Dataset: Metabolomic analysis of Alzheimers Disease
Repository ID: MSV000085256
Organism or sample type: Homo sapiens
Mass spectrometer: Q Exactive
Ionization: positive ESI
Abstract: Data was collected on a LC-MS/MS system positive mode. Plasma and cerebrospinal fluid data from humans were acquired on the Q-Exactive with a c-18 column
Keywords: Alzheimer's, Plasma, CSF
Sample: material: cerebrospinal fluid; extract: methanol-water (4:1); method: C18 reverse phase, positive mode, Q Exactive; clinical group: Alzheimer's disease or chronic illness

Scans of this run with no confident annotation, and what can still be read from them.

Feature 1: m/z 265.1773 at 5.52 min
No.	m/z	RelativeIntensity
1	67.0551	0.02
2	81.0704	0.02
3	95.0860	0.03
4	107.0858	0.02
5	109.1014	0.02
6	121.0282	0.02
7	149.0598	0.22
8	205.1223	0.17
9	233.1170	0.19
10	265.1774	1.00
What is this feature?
The ion is C14H26NaO3+. This ion alone may not settle the call.

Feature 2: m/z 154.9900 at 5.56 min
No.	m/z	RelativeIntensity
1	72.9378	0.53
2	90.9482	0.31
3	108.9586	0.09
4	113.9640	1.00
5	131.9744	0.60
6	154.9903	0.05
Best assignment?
Reads as inorganic or metal-containing ion. (p = 0.80)

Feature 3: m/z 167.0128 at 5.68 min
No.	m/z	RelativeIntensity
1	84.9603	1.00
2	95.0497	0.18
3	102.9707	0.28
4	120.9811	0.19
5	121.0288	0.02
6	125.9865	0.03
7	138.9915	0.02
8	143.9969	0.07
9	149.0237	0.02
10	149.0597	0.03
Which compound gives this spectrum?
Reads as inorganic or metal-containing ion. (p = 0.80)
